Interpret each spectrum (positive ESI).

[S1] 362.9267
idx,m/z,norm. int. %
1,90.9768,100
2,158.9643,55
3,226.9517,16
Likely salt cluster ion: C5H5O10Na6+. Confidence 0.94. Eluted at 12.4 min.

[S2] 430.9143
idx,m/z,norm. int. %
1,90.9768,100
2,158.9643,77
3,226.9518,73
Likely salt cluster ion: C6H6O12Na7+. Confidence 0.84. Eluted at 12.4 min.

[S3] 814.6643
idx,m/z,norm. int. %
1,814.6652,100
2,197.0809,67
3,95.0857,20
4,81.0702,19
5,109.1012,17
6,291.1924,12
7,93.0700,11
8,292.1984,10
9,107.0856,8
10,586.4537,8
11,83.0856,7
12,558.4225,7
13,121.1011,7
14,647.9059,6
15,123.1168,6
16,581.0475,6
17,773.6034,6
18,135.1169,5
Small ions: 135.1169 C10H15+, 123.1168 C9H15+, 121.1011 C9H13+, 109.1012 C8H13+, 107.0856 C8H11+, 95.0857 C7H11+, 93.0700 C7H9+, 83.0856 C6H11+, 81.0702 C6H9+. No formula scored well. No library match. Eluted at 12.5 min.

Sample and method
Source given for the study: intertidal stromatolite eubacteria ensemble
Instrument: Q Exactive
Preparation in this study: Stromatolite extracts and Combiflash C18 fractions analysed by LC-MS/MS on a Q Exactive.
Run details: setting: intertidal pool
Data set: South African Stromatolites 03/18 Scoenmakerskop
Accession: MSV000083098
